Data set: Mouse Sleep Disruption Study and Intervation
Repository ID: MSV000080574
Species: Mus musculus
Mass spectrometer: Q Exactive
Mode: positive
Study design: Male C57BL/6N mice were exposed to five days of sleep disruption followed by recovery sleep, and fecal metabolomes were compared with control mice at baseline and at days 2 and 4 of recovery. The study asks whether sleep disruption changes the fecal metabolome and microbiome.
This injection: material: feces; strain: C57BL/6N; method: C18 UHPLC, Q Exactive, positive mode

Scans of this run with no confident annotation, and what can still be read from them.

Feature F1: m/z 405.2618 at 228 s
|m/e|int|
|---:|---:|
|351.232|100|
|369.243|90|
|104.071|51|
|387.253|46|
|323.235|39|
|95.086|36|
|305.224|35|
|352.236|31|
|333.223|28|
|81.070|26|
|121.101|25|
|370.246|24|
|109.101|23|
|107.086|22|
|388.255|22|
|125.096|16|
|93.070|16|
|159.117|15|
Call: C24H37O5+; most likely C24H36O5 as [M+H]+. No structure assigned. Class: Steroids and steroid derivatives. Estimated probability 0.97.
Possible structures for C24H36O5 [M+H]+ (probability): 3alpha,11-Dihydroxy-12-oxo-5beta-chol-9(11)-en-24-oic Acid, CC(CCC(=O)O)C1CCC2C3CCC4CC(O)CCC4(C)C3=C(O)C(=O)C12C (18%); 7beta-hydroxy-3,12-dioxo-5beta-cholan-24-oate, CC(CCC(=O)O)C1CCC2C3C(O)CC4CC(=O)CCC4(C)C3CC(=O)C12C (12%); other (70%)
Peak formulas, by exact mass: m/z 81.070 C6H9+; m/z 93.070 C7H9+; m/z 95.086 C7H11+; m/z 107.086 C8H11+; m/z 109.101 C8H13+; m/z 121.101 C9H13+; m/z 125.096 C8H13O+; m/z 159.117 C12H15+; m/z 333.223 C24H29O+; m/z 351.232 C24H31O2+; m/z 369.243 C24H33O3+; m/z 387.253 C24H35O4+

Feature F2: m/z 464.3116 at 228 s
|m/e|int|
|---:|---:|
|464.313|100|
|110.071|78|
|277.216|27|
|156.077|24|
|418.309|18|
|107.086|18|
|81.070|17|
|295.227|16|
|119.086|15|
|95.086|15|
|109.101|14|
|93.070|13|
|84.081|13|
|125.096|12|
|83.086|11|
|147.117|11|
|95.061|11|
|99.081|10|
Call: The ion is C25H42N3O5+. Class: Carboxylic acids and derivatives. This scan alone may not settle the call. Estimated probability 0.90.
Peak formulas, by exact mass: m/z 81.070 C6H9+; m/z 83.086 C6H11+; m/z 84.081 C5H10N+; m/z 93.070 C7H9+; m/z 95.061 C5H7N2+; m/z 95.086 C7H11+; m/z 99.081 C6H11O+; m/z 107.086 C8H11+; m/z 109.101 C8H13+; m/z 110.071 C5H8N3+; m/z 119.086 C9H11+; m/z 125.096 C8H13O+; m/z 147.117 C11H15+; m/z 156.077 C6H10N3O2+; m/z 277.216 C18H29O2+; m/z 295.227 C18H31O3+; m/z 418.309 C24H40N3O3+; m/z 464.313 C25H42N3O5+ (precursor)

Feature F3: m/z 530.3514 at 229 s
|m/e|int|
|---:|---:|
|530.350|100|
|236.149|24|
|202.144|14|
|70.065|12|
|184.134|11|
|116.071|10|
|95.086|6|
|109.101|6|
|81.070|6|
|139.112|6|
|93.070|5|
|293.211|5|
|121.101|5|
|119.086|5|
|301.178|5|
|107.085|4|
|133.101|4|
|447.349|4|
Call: Ion formula probably C28H52NO6S+. Estimated probability 0.56.
Peak formulas, by exact mass: m/z 70.065 C4H8N+; m/z 81.070 C6H9+; m/z 93.070 C7H9+; m/z 95.086 C7H11+; m/z 107.085 C8H11+; m/z 109.101 C8H13+; m/z 116.071 C5H10NO2+; m/z 119.086 C9H11+; m/z 121.101 C9H13+; m/z 133.101 C10H13+; m/z 139.112 C9H15O+; m/z 184.134 C10H18NO2+; m/z 202.144 C10H20NO3+; m/z 236.149 C10H22NO5+; m/z 293.211 C18H29O3+; m/z 530.350 C28H52NO6S+ (precursor)

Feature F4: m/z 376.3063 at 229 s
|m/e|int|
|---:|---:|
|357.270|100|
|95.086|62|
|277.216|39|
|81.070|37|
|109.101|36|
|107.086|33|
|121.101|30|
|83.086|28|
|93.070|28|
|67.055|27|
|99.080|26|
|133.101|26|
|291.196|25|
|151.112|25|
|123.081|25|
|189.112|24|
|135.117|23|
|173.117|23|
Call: By mass alone: 135.117 C10H15+, 133.101 C10H13+, 121.101 C9H13+, 109.101 C8H13+, 107.086 C8H11+, 95.086 C7H11+, 93.070 C7H9+, 83.086 C6H11+, 81.070 C6H9+, 67.055 C5H7+. Formula: undetermined. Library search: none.

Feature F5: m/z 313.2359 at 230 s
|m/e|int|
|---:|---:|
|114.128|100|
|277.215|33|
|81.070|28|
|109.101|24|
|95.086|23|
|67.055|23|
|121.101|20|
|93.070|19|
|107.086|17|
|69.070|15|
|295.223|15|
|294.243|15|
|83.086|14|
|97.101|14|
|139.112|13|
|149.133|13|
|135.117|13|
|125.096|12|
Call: C18H33O4+; most likely C18H32O4 as [M+H]+. No structure assigned. Estimated probability 0.74.
Peak formulas, by exact mass: m/z 67.055 C5H7+; m/z 69.070 C5H9+; m/z 81.070 C6H9+; m/z 83.086 C6H11+; m/z 93.070 C7H9+; m/z 95.086 C7H11+; m/z 97.101 C7H13+; m/z 107.086 C8H11+; m/z 109.101 C8H13+; m/z 121.101 C9H13+; m/z 125.096 C8H13O+; m/z 135.117 C10H15+; m/z 139.112 C9H15O+; m/z 149.133 C11H17+; m/z 277.215 C18H29O2+

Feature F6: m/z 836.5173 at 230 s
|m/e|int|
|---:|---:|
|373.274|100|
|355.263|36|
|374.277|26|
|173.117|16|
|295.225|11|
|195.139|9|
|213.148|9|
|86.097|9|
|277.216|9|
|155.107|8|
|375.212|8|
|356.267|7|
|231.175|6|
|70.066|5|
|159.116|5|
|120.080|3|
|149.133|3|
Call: By mass alone: 86.097 C5H12N+, 70.066 C4H8N+. Formula: undetermined. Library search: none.

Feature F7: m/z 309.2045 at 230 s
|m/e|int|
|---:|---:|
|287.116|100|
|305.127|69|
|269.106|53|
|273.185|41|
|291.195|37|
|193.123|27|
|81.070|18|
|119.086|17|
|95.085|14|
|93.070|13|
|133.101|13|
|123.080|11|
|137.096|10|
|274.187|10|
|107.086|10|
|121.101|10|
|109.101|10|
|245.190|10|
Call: The ion is C18H29O4+. This scan alone may not settle the call. Estimated probability 0.92.
Peak formulas, by exact mass: m/z 81.070 C6H9+; m/z 93.070 C7H9+; m/z 95.085 C7H11+; m/z 107.086 C8H11+; m/z 109.101 C8H13+; m/z 119.086 C9H11+; m/z 121.101 C9H13+; m/z 123.080 C8H11O+; m/z 133.101 C10H13+; m/z 137.096 C9H13O+; m/z 193.123 C12H17O2+; m/z 245.190 C17H25O+; m/z 273.185 C18H25O2+; m/z 291.195 C18H27O3+

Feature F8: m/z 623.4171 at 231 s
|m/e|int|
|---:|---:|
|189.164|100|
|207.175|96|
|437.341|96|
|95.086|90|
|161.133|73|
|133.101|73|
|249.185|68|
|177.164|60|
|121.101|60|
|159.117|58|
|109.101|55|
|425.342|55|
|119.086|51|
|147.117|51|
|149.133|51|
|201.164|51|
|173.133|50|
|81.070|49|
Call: By mass alone: 173.133 C13H17+, 161.133 C12H17+, 159.117 C12H15+, 149.133 C11H17+, 147.117 C11H15+, 133.101 C10H13+, 121.101 C9H13+, 119.086 C9H11+, 109.101 C8H13+, 95.086 C7H11+, 81.070 C6H9+. Formula: undetermined. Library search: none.

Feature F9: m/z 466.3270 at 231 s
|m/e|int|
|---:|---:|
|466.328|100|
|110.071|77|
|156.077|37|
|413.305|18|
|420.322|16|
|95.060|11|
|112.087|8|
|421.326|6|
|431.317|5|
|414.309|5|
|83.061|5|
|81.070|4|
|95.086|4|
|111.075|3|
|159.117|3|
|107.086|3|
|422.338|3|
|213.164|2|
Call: Ion formula probably C25H44N3O5+. Estimated probability 0.53.
Possible structures for C25H43N3O5 [M+H]+ (probability): O=C(O)CCCCCCCCCCCCCCCCCC(=O)NC(Cc1cnc[nH]1)C(=O)O (in silico) (10%); other (90%)
Peak formulas, by exact mass: m/z 81.070 C6H9+; m/z 83.061 C4H7N2+; m/z 95.060 C5H7N2+; m/z 95.086 C7H11+; m/z 110.071 C5H8N3+; m/z 112.087 C5H10N3+; m/z 156.077 C6H10N3O2+; m/z 159.117 C12H15+; m/z 413.305 C25H39N3O2+•; m/z 420.322 C24H42N3O3+; m/z 466.328 C25H44N3O5+ (precursor)

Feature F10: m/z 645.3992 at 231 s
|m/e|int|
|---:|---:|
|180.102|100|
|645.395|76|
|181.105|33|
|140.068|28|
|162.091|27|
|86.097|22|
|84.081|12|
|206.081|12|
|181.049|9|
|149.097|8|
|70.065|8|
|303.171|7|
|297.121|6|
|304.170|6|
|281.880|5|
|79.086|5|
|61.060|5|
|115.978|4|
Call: By mass alone: 149.097 C10H13O+, 86.097 C5H12N+, 84.081 C5H10N+, 70.065 C4H8N+. Often a marker: 86.097 (leucine or isoleucine immonium); isomers are possible. Formula: undetermined. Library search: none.

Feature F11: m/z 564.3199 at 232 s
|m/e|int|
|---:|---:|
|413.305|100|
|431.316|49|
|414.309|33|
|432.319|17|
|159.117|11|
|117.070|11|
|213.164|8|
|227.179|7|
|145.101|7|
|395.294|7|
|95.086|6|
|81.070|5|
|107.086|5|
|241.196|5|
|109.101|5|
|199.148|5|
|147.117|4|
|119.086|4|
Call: C27H50NO9S+; most likely C27H46O9S as [M+NH4]+. No structure assigned.

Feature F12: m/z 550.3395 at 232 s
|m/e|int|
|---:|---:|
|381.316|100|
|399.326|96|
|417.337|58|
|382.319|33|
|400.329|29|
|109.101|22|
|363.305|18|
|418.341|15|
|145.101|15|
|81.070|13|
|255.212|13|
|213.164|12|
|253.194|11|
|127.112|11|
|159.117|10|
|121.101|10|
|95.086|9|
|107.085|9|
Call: C27H52NO8S+; most likely C27H48O8S as [M+NH4]+. No structure assigned.

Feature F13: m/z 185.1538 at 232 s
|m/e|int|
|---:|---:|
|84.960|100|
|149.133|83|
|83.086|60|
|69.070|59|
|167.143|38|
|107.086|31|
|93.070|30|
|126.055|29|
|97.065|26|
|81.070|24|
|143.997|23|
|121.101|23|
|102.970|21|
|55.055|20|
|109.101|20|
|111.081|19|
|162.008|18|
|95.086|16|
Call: The ion is C11H21O2+. Estimated probability 1.00.
Peak formulas, by exact mass: m/z 55.055 C4H7+; m/z 69.070 C5H9+; m/z 81.070 C6H9+; m/z 83.086 C6H11+; m/z 93.070 C7H9+; m/z 95.086 C7H11+; m/z 97.065 C6H9O+; m/z 107.086 C8H11+; m/z 109.101 C8H13+; m/z 111.081 C7H11O+; m/z 121.101 C9H13+; m/z 149.133 C11H17+; m/z 167.143 C11H19O+

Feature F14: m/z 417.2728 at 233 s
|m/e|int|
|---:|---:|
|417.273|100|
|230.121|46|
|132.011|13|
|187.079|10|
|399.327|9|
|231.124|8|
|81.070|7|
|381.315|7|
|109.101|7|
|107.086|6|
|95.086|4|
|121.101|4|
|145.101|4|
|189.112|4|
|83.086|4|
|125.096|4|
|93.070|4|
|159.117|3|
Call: The ion is C22H38N2NaO4+. Another ion of the same compound would help confirm this.

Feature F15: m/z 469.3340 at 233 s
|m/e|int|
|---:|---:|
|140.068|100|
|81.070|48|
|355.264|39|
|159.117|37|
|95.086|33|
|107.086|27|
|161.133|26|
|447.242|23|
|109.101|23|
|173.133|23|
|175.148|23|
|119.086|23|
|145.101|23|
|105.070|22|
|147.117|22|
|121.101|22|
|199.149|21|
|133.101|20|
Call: Ion formula probably C30H45O4+. This scan alone may not settle the call. Estimated probability 0.90.
Peak formulas, by exact mass: m/z 81.070 C6H9+; m/z 95.086 C7H11+; m/z 105.070 C8H9+; m/z 107.086 C8H11+; m/z 109.101 C8H13+; m/z 119.086 C9H11+; m/z 121.101 C9H13+; m/z 133.101 C10H13+; m/z 145.101 C11H13+; m/z 147.117 C11H15+; m/z 159.117 C12H15+; m/z 161.133 C12H17+; m/z 173.133 C13H17+; m/z 175.148 C13H19+; m/z 199.149 C15H19+; m/z 355.264 C24H35O2+

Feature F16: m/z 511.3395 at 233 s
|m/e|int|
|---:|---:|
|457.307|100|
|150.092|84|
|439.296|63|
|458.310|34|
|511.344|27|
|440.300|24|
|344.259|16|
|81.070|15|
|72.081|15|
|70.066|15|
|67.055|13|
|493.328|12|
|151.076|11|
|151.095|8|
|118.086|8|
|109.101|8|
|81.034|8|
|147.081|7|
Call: Ion formula probably C27H47N2O7+. This scan alone may not settle the call. Estimated probability 0.77.
Peak formulas, by exact mass: m/z 67.055 C5H7+; m/z 70.066 C4H8N+; m/z 72.081 C4H10N+; m/z 81.034 C5H5O+; m/z 81.070 C6H9+; m/z 109.101 C8H13+; m/z 118.086 C5H12NO2+; m/z 147.081 C10H11O+; m/z 150.092 C9H12NO+; m/z 151.076 C9H11O2+; m/z 344.259 C22H34NO2+; m/z 439.296 C27H39N2O3+; m/z 457.307 C27H41N2O4+; m/z 493.328 C27H45N2O6+; m/z 511.344 C27H47N2O7+ (precursor)

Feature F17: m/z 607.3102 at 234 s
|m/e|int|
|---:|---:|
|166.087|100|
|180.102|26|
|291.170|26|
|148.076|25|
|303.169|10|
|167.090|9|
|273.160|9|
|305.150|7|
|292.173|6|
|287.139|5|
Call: Ion formula probably C33H43N4O7+. Class: Tetrapyrroles and derivatives. Estimated probability 0.88.
Peak formulas, by exact mass: m/z 148.076 C9H10NO+; m/z 166.087 C9H12NO2+; m/z 180.102 C10H14NO2+; m/z 273.160 C16H21N2O2+; m/z 287.139 C16H19N2O3+; m/z 291.170 C16H23N2O3+; m/z 303.169 C17H23N2O3+; m/z 305.150 C16H21N2O4+

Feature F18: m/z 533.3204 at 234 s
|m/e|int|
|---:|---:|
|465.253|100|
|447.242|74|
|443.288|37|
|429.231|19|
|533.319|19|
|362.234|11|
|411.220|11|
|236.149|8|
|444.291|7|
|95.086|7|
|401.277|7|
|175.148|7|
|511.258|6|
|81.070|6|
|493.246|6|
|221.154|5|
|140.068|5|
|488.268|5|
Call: Ion formula probably C27H46N2NaO7+. Another ion of the same compound would help confirm this.

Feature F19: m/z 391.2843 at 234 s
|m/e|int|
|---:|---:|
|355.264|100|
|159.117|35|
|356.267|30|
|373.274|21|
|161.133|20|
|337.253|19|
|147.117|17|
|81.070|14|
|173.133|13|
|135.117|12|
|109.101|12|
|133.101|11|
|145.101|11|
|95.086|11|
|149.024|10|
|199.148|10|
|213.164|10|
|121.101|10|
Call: Likely cholic acid, CC(CCC(=O)O)C1CCC2C3C(O)CC4CC(O)CCC4(C)C3CC(O)C12C or a close isomer (C24H40O5, [M+H-H2O]+). Class: Steroids and steroid derivatives. Estimated probability 0.74.
Possible structures (probability): cholic acid, CC(CCC(=O)O)C1CCC2C3C(O)CC4CC(O)CCC4(C)C3CC(O)C12C as [M+H-H2O]+ (35%); CC(CCC(=O)O)C1CCC2C3CCC4CC(O)CCC4(C)C34OC4CC12C as [M+H]+ (4%); 3beta-Hydroxy-11-oxo-5beta-cholan-24-oic Acid, CC(CCC(=O)O)C1CCC2C3CCC4CC(O)CCC4(C)C3C(=O)CC12C as [M+H]+ (4%); CC(CCC(=O)O)C1CCC2C3C(O)CC4CC(O)CCC4(C)C3C(O)CC12C as [M+H-H2O]+ (4%); 3alpha,12alpha,15alpha-Trihydroxy-5beta-cholan-24-oic Acid, CC(CCC(=O)O)C1CC(O)C2C3CCC4CC(O)CCC4(C)C3CC(O)C12C as [M+H-H2O]+ (4%); other (49%)
Peak formulas, by exact mass: m/z 81.070 C6H9+; m/z 95.086 C7H11+; m/z 109.101 C8H13+; m/z 121.101 C9H13+; m/z 133.101 C10H13+; m/z 135.117 C10H15+; m/z 145.101 C11H13+; m/z 147.117 C11H15+; m/z 149.024 C8H5O3+; m/z 159.117 C12H15+; m/z 161.133 C12H17+; m/z 173.133 C13H17+; m/z 199.148 C15H19+; m/z 213.164 C16H21+; m/z 337.253 C24H33O+; m/z 355.264 C24H35O2+; m/z 373.274 C24H37O3+

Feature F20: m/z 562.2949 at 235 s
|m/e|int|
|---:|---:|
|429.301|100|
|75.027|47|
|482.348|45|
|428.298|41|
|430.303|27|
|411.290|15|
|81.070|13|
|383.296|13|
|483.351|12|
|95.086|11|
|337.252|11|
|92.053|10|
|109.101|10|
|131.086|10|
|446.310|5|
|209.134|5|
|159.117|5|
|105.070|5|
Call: By mass alone: 131.086 C10H11+, 109.101 C8H13+, 95.086 C7H11+, 81.070 C6H9+. Formula: undetermined. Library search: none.

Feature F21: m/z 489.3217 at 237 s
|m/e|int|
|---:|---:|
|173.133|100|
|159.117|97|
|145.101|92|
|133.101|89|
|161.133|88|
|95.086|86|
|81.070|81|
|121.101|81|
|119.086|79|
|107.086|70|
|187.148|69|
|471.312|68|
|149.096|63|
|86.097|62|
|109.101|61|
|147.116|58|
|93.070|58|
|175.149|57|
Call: Mass differences fit H2O to 471.312. By mass alone: 173.133 C13H17+, 161.133 C12H17+, 159.117 C12H15+, 147.116 C11H15+, 145.101 C11H13+, 133.101 C10H13+, 121.101 C9H13+, 119.086 C9H11+, 109.101 C8H13+, 107.086 C8H11+, 95.086 C7H11+, 93.070 C7H9+, 86.097 C5H12N+, 81.070 C6H9+. Often a marker: 86.097 (leucine or isoleucine immonium); isomers are possible. Formula: undetermined. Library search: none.

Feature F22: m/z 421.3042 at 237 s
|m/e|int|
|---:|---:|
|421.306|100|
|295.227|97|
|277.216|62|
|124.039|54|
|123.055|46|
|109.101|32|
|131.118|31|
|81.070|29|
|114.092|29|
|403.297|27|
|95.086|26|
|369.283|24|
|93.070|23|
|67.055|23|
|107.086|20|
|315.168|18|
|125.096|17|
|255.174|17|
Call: C22H42N2NaO4+; most likely C22H42N2O4 as [M+Na]+. No structure assigned. Another ion of the same compound would help confirm this. Estimated probability 0.85.
Peak formulas, by exact mass: m/z 67.055 C5H7+; m/z 81.070 C6H9+; m/z 93.070 C7H9+; m/z 95.086 C7H11+; m/z 107.086 C8H11+; m/z 109.101 C8H13+; m/z 114.092 C6H12NO+; m/z 123.055 C6H7N2O+; m/z 124.039 C6H6NO2+; m/z 125.096 C8H13O+; m/z 131.118 C6H15N2O+; m/z 277.216 C18H29O2+; m/z 295.227 C18H31O3+; m/z 421.306 C22H42N2NaO4+ (precursor)

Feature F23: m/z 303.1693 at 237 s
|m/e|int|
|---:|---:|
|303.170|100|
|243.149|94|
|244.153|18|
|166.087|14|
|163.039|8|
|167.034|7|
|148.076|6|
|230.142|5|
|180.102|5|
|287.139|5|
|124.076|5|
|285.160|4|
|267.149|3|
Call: Tentatively CCC1=C(C)C(=O)NC1=Cc1[nH]c(C)c(CCC(=O)O)c1C or a related isomer (C17H22N2O3, [M+H]+). Class: Tetrapyrroles and derivatives. Estimated probability 0.52.
Possible structures for C17H22N2O3 [M+H]+ (probability): CCC1=C(C)C(=O)NC1=Cc1[nH]c(C)c(CCC(=O)O)c1C (15%); CCC1=C(CC)C(=Cc2[nH]cc(CCC(=O)O)c2C)NC1=O (5%); CCC1=C(C)C(=O)NC1=Cc1cc(C)c(CCCC(=O)O)[nH]1 (4%); other (76%)
Peak formulas, by exact mass: m/z 124.076 C7H10NO+; m/z 148.076 C9H10NO+; m/z 163.039 C9H7O3+; m/z 166.087 C9H12NO2+; m/z 180.102 C10H14NO2+; m/z 243.149 C15H19N2O+; m/z 285.160 C17H21N2O2+; m/z 287.139 C16H19N2O3+; m/z 303.170 C17H23N2O3+ (precursor)

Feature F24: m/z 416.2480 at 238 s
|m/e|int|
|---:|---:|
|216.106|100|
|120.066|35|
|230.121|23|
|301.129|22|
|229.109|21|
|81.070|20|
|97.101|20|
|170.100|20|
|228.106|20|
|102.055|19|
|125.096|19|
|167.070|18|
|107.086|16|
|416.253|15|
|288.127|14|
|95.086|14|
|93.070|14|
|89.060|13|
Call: Ion formula probably C21H38NO5S+. This scan alone may not settle the call. Estimated probability 0.62.
Peak formulas, by exact mass: m/z 81.070 C6H9+; m/z 93.070 C7H9+; m/z 95.086 C7H11+; m/z 97.101 C7H13+; m/z 102.055 C4H8NO2+; m/z 107.086 C8H11+; m/z 120.066 C4H10NO3+; m/z 125.096 C8H13O+; m/z 167.070 C9H11O3+; m/z 170.100 C9H16NS+; m/z 216.106 C10H18NO2S+; m/z 228.106 C11H18NO2S+; m/z 229.109 C11H17O5+; m/z 230.121 C11H20NO2S+; m/z 288.127 C13H22NO4S+

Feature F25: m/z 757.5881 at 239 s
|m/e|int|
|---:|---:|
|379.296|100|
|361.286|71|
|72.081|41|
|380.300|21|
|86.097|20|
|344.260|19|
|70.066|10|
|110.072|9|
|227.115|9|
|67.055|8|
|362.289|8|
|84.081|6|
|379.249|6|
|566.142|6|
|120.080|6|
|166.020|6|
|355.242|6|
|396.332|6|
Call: Ion formula probably C44H77N4O6+. Estimated probability 0.70.
Peak formulas, by exact mass: m/z 67.055 C5H7+; m/z 70.066 C4H8N+; m/z 72.081 C4H10N+; m/z 84.081 C5H10N+; m/z 86.097 C5H12N+; m/z 110.072 C5H8N3+; m/z 120.080 C8H10N+; m/z 227.115 C9H15N4O3+; m/z 344.260 C22H34NO2+; m/z 355.242 C27H31+; m/z 361.286 C22H37N2O2+; m/z 379.296 C22H39N2O3+
